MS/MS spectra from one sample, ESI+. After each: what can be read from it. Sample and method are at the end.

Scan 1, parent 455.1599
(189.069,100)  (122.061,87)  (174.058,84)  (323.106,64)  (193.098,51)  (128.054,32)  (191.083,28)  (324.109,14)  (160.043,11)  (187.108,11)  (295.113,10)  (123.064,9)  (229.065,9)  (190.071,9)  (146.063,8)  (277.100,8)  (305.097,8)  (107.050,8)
Likely formula C19H26N4O7S ([M+H]+, ion C19H27N4O7S+). Likely class: Carboxylic acids and derivatives. RT 171 s.
Chance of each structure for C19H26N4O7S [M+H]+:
- CC(N)C(=O)NC(C(=O)NC(C(=O)O)C1NC(C(=O)O)C(C)(C)S1)c1ccc(O)cc1 (in silico) 0.10
- not listed 0.90
Fragment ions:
- 323.106: C15H19N2O4S+
- 305.097: C15H17N2O3S+
- 295.113: C14H19N2O3S+
- 277.100: C14H17N2O2S+
- 193.098: C10H13N2O2+
- 191.083: C10H11N2O2+
- 187.108: C8H15N2O3+
- 174.058: C7H12NO2S+
- 160.043: C6H10NO2S+
- 146.063: C6H12NOS+
- 128.054: C6H10NS+
- 122.061: C7H8NO+

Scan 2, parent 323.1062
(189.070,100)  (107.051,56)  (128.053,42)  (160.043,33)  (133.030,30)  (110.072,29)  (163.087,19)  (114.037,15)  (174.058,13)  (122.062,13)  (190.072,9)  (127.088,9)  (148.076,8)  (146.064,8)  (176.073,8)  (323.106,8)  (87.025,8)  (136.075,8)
Tentative composition C15H19N2O4S+. RT 171 s.
Fragment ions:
- 323.106: C15H19N2O4S+ precursor
- 189.070: C7H13N2O2S+
- 174.058: C7H12NO2S+
- 163.087: C9H11N2O+
- 160.043: C6H10NO2S+
- 148.076: C9H10NO+
- 146.064: C6H12NOS+
- 136.075: C8H10NO+
- 133.030: C8H5O2+
- 128.053: C6H10NS+
- 114.037: C5H8NS+

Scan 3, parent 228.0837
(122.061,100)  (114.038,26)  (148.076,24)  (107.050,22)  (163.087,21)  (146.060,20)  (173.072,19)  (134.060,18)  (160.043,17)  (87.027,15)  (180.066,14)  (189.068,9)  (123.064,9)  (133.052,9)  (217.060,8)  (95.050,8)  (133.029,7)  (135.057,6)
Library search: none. Formula: undetermined. RT 174 s.

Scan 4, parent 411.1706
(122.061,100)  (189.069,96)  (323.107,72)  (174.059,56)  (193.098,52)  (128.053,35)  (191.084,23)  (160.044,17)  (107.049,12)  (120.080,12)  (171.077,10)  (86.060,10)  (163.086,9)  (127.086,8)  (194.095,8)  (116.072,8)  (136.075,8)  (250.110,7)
Tentative composition C18H27N4O5S+. RT 175 s.
Chance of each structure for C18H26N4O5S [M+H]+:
- CC(N)C(=O)NC(C(=O)NCC1NC(C(=O)O)C(C)(C)S1)c1ccc(O)cc1 (in silico) 0.11
- not listed 0.89
Fragment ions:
- 323.107: C15H19N2O4S+
- 194.095: C6H16N3O2S+
- 193.098: C10H13N2O2+
- 189.069: C7H13N2O2S+
- 174.059: C7H12NO2S+
- 171.077: C7H11N2O3+
- 163.086: C9H11N2O+
- 160.044: C6H10NO2S+
- 136.075: C8H10NO+
- 128.053: C6H10NS+
- 127.086: C6H11N2O+
- 122.061: C7H8NO+
- 107.049: C7H7O+
- 86.060: C4H8NO+

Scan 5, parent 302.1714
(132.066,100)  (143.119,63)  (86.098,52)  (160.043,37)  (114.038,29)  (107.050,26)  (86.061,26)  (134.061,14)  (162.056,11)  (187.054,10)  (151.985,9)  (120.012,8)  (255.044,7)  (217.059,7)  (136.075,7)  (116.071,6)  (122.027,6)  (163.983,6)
Likely formula C13H23N3O5 ([M+H]+, ion C13H24N3O5+). A better scan would help confirm this. RT 176 s.
Chance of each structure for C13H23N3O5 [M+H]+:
- CC(C)CC(NC(=O)CN)C(=O)N1CC(O)CC1C(=O)O 0.08
- CCC(C)C(NC(=O)CN)C(=O)N1CC(O)CC1C(=O)O (in silico) 0.03
- not listed 0.89
Fragment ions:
- 143.119: C7H15N2O+
- 136.075: C8H10NO+
- 134.061: C8H8NO+
- 132.066: C5H10NO3+
- 116.071: C5H10NO2+
- 107.050: C7H7O+
- 86.061: C4H8NO+

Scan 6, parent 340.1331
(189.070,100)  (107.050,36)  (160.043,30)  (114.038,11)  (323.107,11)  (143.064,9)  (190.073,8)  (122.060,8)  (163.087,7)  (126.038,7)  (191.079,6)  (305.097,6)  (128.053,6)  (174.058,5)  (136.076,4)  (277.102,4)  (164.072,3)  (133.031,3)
[M+H]+ of C15H21N3O4S; best candidate, uncertain: CC1(C)SC(CNC(=O)C(N)c2ccc(O)cc2)NC1C(=O)O. RT 179 s.
Chance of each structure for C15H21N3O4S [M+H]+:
- CC1(C)SC(CNC(=O)C(N)c2ccc(O)cc2)NC1C(=O)O 0.63
- not listed 0.37
Fragment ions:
- 323.107: C15H19N2O4S+
- 305.097: C15H17N2O3S+
- 277.102: C14H17N2O2S+
- 189.070: C7H13N2O2S+
- 174.058: C7H12NO2S+
- 163.087: C9H11N2O+
- 160.043: C6H10NO2S+
- 143.064: C6H11N2S+
- 136.076: C8H10NO+
- 128.053: C6H10NS+
- 126.038: C6H8NS+
- 122.060: C7H8NO+
- 114.038: C5H8NS+
- 107.050: C7H7O+

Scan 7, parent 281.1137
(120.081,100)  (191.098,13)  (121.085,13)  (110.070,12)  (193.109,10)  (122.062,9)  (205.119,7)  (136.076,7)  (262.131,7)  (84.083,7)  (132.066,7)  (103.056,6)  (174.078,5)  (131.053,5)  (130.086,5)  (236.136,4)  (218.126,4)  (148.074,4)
Tentative composition C13H17N2O5+. RT 181 s.
Chance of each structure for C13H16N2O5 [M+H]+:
- H-phe-asp-oh, NC(Cc1ccccc1)C(=O)NC(CC(=O)O)C(=O)O 0.23
- Asp-Phe, NC(CC(=O)O)C(=O)NC(Cc1ccccc1)C(=O)O 0.07
- beta-aspartyl-phenylalanine, NC(CC(=O)NC(Cc1ccccc1)C(=O)O)C(=O)O 0.05
- O=C(O)NCCC(=O)NC(Cc1ccccc1)C(=O)O (in silico) 0.04
- not listed 0.61
Fragment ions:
- 193.109: C11H15NO2+•
- 136.076: C8H10NO+
- 132.066: C5H10NO3+
- 130.086: C6H12NO2+
- 120.081: C8H10N+

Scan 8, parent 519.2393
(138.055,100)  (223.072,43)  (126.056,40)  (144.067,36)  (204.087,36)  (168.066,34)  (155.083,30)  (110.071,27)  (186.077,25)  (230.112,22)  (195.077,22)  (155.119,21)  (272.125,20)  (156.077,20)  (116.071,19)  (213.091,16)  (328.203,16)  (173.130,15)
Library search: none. Formula: undetermined. Small ions: 168.066 C8H10NO3+, 156.077 C6H10N3O2+, 138.055 C7H8NO2+, 116.071 C5H10NO2+, 110.071 C5H8N3+. Commonly read as 110.071 (histidine immonium), though other structures fit. RT 181 s.

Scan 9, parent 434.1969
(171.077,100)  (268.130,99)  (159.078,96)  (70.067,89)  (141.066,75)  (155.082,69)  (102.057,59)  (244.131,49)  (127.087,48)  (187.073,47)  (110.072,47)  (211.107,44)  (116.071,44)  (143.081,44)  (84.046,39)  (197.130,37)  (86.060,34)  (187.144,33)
Tentative composition C18H32N3O7S+. The call may need more than this one scan. RT 182 s.
Chance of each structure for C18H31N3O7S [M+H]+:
- CCCCCC(=O)CCSCC(NC(=O)CCC(N)C(=O)O)C(=O)NCC(=O)O (in silico) 0.10
- not listed 0.90
Fragment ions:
- 268.130: C12H18N3O4+
- 211.107: C10H15N2O3+
- 187.144: C9H19N2O2+
- 171.077: C7H11N2O3+
- 159.078: C6H11N2O3+
- 155.082: C7H11N2O2+
- 143.081: C6H11N2O2+
- 141.066: C6H9N2O2+
- 127.087: C6H11N2O+
- 116.071: C5H10NO2+
- 110.072: C5H8N3+
- 86.060: C4H8NO+

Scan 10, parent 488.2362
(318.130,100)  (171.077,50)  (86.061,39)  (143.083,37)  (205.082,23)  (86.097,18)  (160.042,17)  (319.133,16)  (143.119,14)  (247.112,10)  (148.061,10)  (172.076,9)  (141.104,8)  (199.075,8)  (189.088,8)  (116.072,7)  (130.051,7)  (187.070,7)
[M+H]+ of C20H33N5O9; a weak lead is CC(C)CC(NC(=O)CN)C(=O)N1CC(O)CC1C(=O)NCC(=O)NC(CCC(=O)O)C(=O)O or something close to it. RT 185 s.
Chance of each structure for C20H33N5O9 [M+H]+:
- CC(C)CC(NC(=O)CN)C(=O)N1CC(O)CC1C(=O)NCC(=O)NC(CCC(=O)O)C(=O)O 0.22
- CCC(C)C(NC(=O)CN)C(=O)N1CC(O)CC1C(=O)NCC(=O)NC(CCC(=O)O)C(=O)O (in silico) 0.04
- not listed 0.74
Fragment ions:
- 318.130: C12H20N3O7+
- 205.082: C7H13N2O5+
- 199.075: C13H11O2+
- 189.088: C7H13N2O4+
- 172.076: C11H10NO+
- 171.077: C7H11N2O3+
- 143.119: C7H15N2O+
- 143.083: C6H11N2O2+
- 130.051: C5H8NO3+
- 86.097: C5H12N+

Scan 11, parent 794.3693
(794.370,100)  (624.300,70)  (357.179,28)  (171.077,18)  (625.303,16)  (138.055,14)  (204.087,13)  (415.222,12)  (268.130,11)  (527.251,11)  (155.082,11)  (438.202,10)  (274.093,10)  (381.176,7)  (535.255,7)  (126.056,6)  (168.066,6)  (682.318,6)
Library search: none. Formula: undetermined. Small ions: 168.066 C8H10NO3+, 126.056 C6H8NO2+. RT 186 s.

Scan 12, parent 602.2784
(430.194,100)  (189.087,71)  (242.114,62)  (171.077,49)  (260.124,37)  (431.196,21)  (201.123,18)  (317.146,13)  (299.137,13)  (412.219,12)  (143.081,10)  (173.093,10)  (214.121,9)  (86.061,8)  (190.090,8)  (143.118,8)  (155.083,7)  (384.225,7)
Likely formula C24H39N7O11 ([M+H]+, ion C24H40N7O11+). A better scan would help confirm this. RT 188 s.
Fragment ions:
- 430.194: C17H28N5O8+
- 260.124: C10H18N3O5+
- 201.123: C9H17N2O3+
- 189.087: C7H13N2O4+
- 171.077: C7H11N2O3+
- 143.118: C7H15N2O+
- 86.061: C4H8NO+

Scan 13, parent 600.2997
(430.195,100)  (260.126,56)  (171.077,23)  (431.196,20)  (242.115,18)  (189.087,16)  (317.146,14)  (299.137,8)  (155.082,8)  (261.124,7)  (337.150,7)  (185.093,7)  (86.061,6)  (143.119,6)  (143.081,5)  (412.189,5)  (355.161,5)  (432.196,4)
Likely formula C25H41N7O10 ([M+H]+, ion C25H42N7O10+). RT 189 s.
Fragment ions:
- 430.195: C17H28N5O8+
- 317.146: C12H21N4O6+
- 261.124: C14H17N2O3+
- 189.087: C7H13N2O4+
- 185.093: C8H13N2O3+
- 171.077: C7H11N2O3+
- 155.082: C7H11N2O2+
- 143.081: C6H11N2O2+

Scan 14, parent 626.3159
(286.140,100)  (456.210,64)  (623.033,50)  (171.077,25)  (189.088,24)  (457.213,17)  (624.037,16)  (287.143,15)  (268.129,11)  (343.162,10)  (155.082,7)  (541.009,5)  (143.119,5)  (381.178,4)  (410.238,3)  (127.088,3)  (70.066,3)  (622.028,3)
Tentative composition C27H44N7O10+. RT 191 s.
Fragment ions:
- 456.210: C19H30N5O8+
- 343.162: C14H23N4O6+
- 268.129: C12H18N3O4+
- 189.088: C7H13N2O4+
- 171.077: C7H11N2O3+
- 155.082: C7H11N2O2+
- 143.119: C7H15N2O+

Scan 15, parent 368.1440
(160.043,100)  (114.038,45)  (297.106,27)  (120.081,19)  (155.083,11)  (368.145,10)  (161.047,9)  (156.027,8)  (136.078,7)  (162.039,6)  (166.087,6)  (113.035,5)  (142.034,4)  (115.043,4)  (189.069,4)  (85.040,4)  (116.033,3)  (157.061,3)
Composition C14H23N3NaO7+; not identified further. Another ion of the same compound would help confirm this. Much of the strong signal is not assigned to this ion. RT 193 s.

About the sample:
Sample origin: Acinonyx jubatus
Mass spectrometer: maXis
Run details: treatment: original diet (Special Beef); material: feces; method: C18 positive ESI maXis; health: healthy
Project: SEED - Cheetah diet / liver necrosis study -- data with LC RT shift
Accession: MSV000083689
